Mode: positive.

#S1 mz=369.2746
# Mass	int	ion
95.084	0.434	C7H11+
116.033	0.203	C4H6NO3+
123.117	0.191	C9H15+
129.101	0.514
130.084	0.191	C6H12NO2+
133.060	1.000	C4H9N2O3+
143.117	0.255	C7H15N2O+
144.081	0.183	C10H10N+
147.116	0.167	C11H15+
157.098	0.175	C7H13N2O2+
210.044	0.191
213.158	0.211	C11H21N2O2+ loss of C9H16O2
228.056	0.179
260.191	0.215
287.089	0.155
336.259	0.235
353.261	0.255
367.134	0.215
C20H37N2O4+; most likely C20H36N2O4 as [M+H]+. No structure assigned. Likely class: Carboxylic acids and derivatives. A better scan would help confirm this. Retention 632 s.

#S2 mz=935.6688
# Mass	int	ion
199.070	0.074
256.247	0.074	C13H30N5+
344.187	0.089
366.307	0.074
381.171	0.101
397.307	0.110
440.347	0.107
462.284	0.083
468.341	0.166
468.376	0.119
469.339	0.107
470.353	0.107
471.198	1.000
471.286	0.098
472.203	0.223
491.983	0.086
582.043	0.101
888.810	0.080
C50H91N6O10+; most likely C25H45N3O5 as [2M+H]+. No structure assigned. Another ion of the same compound would help confirm this. Retention 633 s.

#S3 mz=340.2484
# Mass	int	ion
95.084	1.000	C7H11+
96.088	0.063
97.100	0.182	C7H13+
98.022	0.316	C4H4NO2+
99.006	0.449	C4H3O3+
99.115	0.031
102.090	0.084	C5H12NO+
105.032	0.031
109.100	0.385	C8H13+
111.116	0.141	C8H15+
116.033	0.303	C4H6NO3+
123.116	0.190	C9H15+
125.132	0.033
137.132	0.099	C10H17+
151.147	0.058	C11H19+ loss of C8H15NO4
242.248	0.957	C15H32NO+ loss of C4H2O3
243.249	0.149
340.248	0.044	C19H34NO4+ (precursor)
C19H34NO4+; most likely C19H33NO4 as [M+H]+. No structure assigned. Retention 634 s.

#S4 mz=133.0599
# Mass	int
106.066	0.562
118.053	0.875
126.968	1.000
Tentative composition C4H9N2O3+. Much of the strong signal is not assigned to this ion. Retention 635 s.

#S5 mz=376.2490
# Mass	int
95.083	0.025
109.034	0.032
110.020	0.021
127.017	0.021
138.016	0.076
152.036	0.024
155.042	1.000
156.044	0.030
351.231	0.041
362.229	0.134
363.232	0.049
Tentative composition C19H38NO4S+. A better scan would help confirm this. Much of the strong signal is not assigned to this ion. Retention 638 s.

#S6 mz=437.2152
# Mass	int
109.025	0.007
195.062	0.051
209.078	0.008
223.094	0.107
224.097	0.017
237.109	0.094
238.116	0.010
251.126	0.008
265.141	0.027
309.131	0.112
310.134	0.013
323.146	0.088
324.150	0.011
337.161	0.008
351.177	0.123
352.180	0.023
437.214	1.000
Candidate ion formulas, none certain: C24H29N4O4+ 0.27. Retention 646 s.

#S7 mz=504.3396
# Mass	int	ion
154.083	0.020
156.101	0.006	C8H14NO2+
301.224	0.005
306.203	0.013
320.219	0.040
321.222	0.005
373.282	0.007
387.297	0.031
388.300	0.007
419.287	0.044
420.291	0.009
433.303	0.150
434.306	0.032
435.308	0.005
504.340	1.000	C26H47N3NaO5+ (precursor)
C26H47N3NaO5+; most likely C26H47N3O5 as [M+Na]+. No structure assigned. A better scan would help confirm this. Retention 653 s.

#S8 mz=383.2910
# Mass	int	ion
95.084	0.118	C7H11+
97.062	0.035
97.099	0.056	C7H13+
99.006	0.039
109.099	0.065	C8H13+
116.033	0.144	C4H6NO3+
121.100	0.084	C9H13+
123.117	0.025
133.060	1.000	C4H9N2O3+
135.064	0.024
135.116	0.074	C10H15+
136.973	0.044
149.130	0.045	C11H17+
163.148	0.026
233.229	0.033
251.237	0.041	C17H31O+ loss of C4H8N2O3
303.234	0.027
366.265	0.027
A weak lead: FA 17:1 amide of asparagine, C21H38N2O4, [M+H]+. Retention 655 s.

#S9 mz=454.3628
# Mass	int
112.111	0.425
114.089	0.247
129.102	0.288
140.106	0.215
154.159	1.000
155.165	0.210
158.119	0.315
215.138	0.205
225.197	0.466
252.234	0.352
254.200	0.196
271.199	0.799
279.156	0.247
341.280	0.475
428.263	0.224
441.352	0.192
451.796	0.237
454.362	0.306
Fragments with one fitting formula: 154.159 C10H20N+, 112.111 C7H14N+. Retention 656 s.

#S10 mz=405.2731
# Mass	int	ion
138.016	0.161
145.069	0.092
155.009	0.119
155.042	0.708
157.032	0.112
158.975	0.131
203.043	0.092
233.047	0.100
247.242	0.138	C18H31+ loss of C3H7N2NaO4
251.135	0.092
279.171	0.119
284.089	0.100
284.271	0.112
325.206	0.131
330.168	0.104
388.243	0.173	C21H35NNaO4+ loss of NH3
395.277	0.096
405.273	1.000	C21H38N2NaO4+ (precursor)
C21H38N2NaO4+; most likely C21H38N2O4 as [M+Na]+. No structure assigned. Another ion of the same compound would help confirm this. Retention 657 s.

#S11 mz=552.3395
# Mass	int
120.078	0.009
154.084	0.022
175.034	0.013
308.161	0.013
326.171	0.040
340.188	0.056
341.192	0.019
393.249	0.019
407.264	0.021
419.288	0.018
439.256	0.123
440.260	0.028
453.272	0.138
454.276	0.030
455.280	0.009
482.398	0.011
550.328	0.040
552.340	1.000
Tentative composition C30H47N3NaO5+. Retention 667 s.

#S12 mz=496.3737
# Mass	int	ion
139.111	0.576	C9H15O+
154.158	0.651	C10H20N+
199.180	0.179	C11H23N2O+
200.165	0.267	C11H22NO2+
224.200	1.000	C14H26NO+
225.204	0.122
242.211	0.491	C14H28NO2+
245.185	0.377
252.196	0.361	C15H26NO2+
267.242	0.280	C16H31N2O+
270.206	0.551	C15H28NO3+
271.209	0.093
295.237	0.151	C17H31N2O2+
313.248	0.228	C17H33N2O3+ loss of C10H17NO2
355.296	0.340
383.290	0.314
468.379	0.646	C26H50N3O4+ loss of CO
469.383	0.157
[M+H]+ of C27H49N3O5; probably Xefoampeptide B, CCCCCCCC1CC(=O)NC(CC(C)C)C(=O)NC(CC(C)C)C(=O)NC(C(C)C)C(=O)O1 or a near isomer. Likely class: Peptidomimetics. Retention 669 s.

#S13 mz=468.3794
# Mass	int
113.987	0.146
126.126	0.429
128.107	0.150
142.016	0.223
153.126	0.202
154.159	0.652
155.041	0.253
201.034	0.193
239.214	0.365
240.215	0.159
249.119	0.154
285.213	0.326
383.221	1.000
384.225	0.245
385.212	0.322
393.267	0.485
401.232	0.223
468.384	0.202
Fragments with one fitting formula: 154.159 C10H20N+, 126.126 C8H16N+. Retention 677 s.

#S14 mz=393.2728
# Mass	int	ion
96.001	0.025
131.004	0.024
138.015	0.053	C4H5NNaO3+
144.085	0.028
149.023	0.159	C8H5O3+
153.020	0.027
155.042	1.000	C4H8N2NaO3+
156.044	0.025
158.061	0.029
171.149	0.029
175.034	0.062
216.092	0.025
266.189	0.026
313.175	0.025
376.244	0.281	C20H35NNaO4+ loss of NH3
377.249	0.065
381.222	0.027
393.272	0.873	C20H38N2NaO4+ (precursor)
[M+Na]+ of C20H38N2O4; probably 4-amino-2-(hexadecanoylamino)-4-oxobutanoic acid, CCCCCCCCCCCCCCCC(=O)NC(CC(N)=O)C(=O)O or a near isomer. Likely class: Carboxylic acids and derivatives. Retention 680 s.
Possible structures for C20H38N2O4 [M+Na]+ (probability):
4-amino-2-(hexadecanoylamino)-4-oxobutanoic acid, CCCCCCCCCCCCCCCC(=O)NC(CC(N)=O)C(=O)O 0.82
not listed 0.18

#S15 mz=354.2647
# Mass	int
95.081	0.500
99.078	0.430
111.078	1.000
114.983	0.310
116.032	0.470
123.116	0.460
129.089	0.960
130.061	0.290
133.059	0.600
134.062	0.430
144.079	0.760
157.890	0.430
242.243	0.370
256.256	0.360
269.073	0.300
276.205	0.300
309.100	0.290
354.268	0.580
Candidate ion formulas, none certain: C20H36NO4+ 0.12. Fragments with one fitting formula: 116.032 C4H6NO3+. Retention 681 s.

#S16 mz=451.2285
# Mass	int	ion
101.002	0.006
177.051	0.006
185.134	0.006
195.063	0.130
223.095	0.007
223.266	0.007
237.108	0.010
279.156	0.093
280.157	0.023
281.100	0.107
282.103	0.018
297.164	0.008
341.116	0.007	C14H22NaO8+ loss of C8H14
365.193	0.149
365.236	0.011
366.200	0.018
379.841	0.008
451.230	1.000	C22H36NaO8+ (precursor)
C22H36NaO8+; most likely C22H36O8 as [M+Na]+. No structure assigned. A better scan would help confirm this. Retention 691 s.

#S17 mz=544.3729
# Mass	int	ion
120.080	1.000
153.126	0.107	C10H17O+
167.143	0.101	C11H19O+
185.163	0.088	C10H21N2O+
188.143	0.318	C13H18N+
231.170	0.154
272.201	0.257	C18H26NO+
286.216	0.244	C19H28NO+
287.214	0.104
290.212	0.125	C18H28NO2+
304.227	0.171	C19H30NO2+
314.211	0.139	C20H28NO2+
318.205	0.147	C19H28NO3+
332.220	0.223	C20H30NO3+
403.295	0.175
431.290	0.091
516.378	0.364	C30H50N3O4+ loss of CO
517.382	0.123
C31H50N3O5+; most likely C31H49N3O5 as [M+H]+. No structure assigned. Likely class: Peptidomimetics. A better scan would help confirm this. Retention 694 s.

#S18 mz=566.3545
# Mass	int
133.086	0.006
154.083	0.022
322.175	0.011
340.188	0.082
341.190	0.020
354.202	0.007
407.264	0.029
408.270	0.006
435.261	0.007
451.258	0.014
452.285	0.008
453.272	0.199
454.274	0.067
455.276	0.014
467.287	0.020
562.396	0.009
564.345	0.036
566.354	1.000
C31H49N3NaO5+; most likely C31H49N3O5 as [M+Na]+. No structure assigned. Another ion of the same compound would help confirm this. Retention 697 s.

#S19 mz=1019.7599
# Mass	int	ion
231.170	0.114
238.216	0.096	C15H28NO+
245.186	0.288
256.227	0.043	C15H30NO2+
266.211	0.125	C16H28NO2+
267.243	0.042	C16H31N2O+
280.226	0.049	C17H30NO2+
284.222	0.151	C16H30NO3+
298.237	0.064	C17H32NO3+
369.310	0.077
397.305	0.261
398.309	0.050
411.321	0.067
482.394	0.656
483.398	0.186
510.389	1.000
511.392	0.305
512.395	0.051
Tentative composition C56H103N6O10+. Another ion of the same compound would help confirm this. Retention 700 s.

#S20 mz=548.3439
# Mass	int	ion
99.116	0.022	C7H15+
120.079	0.078
133.086	0.021
158.059	0.050	C10H8NO+
162.055	0.031	C9H8NO2+
163.061	0.021	C7H12KN2+
272.204	0.043
301.217	0.025	C20H29O2+
318.206	0.021	C19H28NO3+
322.234	0.032
431.288	0.021
435.317	0.027
469.194	0.025
544.370	0.100
545.364	0.043
545.406	0.043
546.368	0.033
548.345	1.000	C28H51KN3O5+ (precursor)
C28H51KN3O5+; most likely C28H51N3O5 as [M+K]+. No structure assigned. Another ion of the same compound would help confirm this. Retention 702 s.

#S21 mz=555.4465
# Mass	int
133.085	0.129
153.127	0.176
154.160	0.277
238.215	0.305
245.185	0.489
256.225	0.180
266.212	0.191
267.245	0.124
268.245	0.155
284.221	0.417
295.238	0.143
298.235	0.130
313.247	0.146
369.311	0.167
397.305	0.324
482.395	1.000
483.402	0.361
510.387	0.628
Candidate ion formulas, none certain: C35H59N2O3+ 0.29. Precursor loses C2H7N to 510.387. Fragments with one fitting formula: 154.160 C10H20N+. Retention 703 s.

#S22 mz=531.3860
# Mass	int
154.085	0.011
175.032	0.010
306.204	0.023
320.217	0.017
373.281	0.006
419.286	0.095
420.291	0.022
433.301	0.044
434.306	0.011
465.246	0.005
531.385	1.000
Candidate ion formulas, none certain: C30H51N4O4+ 0.08. Retention 708 s.

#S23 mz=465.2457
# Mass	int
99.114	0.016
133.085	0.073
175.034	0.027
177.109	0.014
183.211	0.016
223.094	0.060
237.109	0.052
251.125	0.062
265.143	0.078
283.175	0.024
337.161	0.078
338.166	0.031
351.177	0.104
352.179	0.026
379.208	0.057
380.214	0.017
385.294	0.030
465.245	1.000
Fragments with one fitting formula: 99.114 C7H15+. Retention 712 s.

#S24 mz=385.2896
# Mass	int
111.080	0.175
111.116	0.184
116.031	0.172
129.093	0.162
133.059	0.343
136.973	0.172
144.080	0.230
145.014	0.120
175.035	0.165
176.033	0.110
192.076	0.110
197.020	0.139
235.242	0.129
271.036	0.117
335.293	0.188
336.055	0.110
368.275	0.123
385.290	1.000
Fragments with one fitting formula: 144.080 C10H10N+, 111.116 C8H15+. Retention 714 s.

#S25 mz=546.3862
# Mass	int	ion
154.083	0.030	C6H13NNaO2+
320.219	0.076
321.223	0.012
387.298	0.030
388.301	0.006
433.303	0.278
434.306	0.064
435.308	0.008
546.386	1.000	C29H53N3NaO5+ (precursor)
Tentative composition C29H53N3NaO5+. Likely class: Carboxylic acids and derivatives. Retention 721 s.

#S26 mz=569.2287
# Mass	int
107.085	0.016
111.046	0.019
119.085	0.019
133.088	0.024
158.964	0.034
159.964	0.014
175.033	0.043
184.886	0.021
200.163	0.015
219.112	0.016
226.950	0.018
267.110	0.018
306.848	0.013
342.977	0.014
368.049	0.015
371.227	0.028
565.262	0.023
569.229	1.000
Fragments with one fitting formula: 107.085 C8H11+. Retention 765 s.

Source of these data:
Source: Photorhabdus or Xenorhabdus
Instrument: impact
Preparation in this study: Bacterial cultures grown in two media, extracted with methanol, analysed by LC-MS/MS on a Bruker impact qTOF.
Extract: methanol
Method: Bruker impact qTOF LC-MS/MS
Material: bacterial culture extract
Project: PhotoXeno Thai screen
Tags: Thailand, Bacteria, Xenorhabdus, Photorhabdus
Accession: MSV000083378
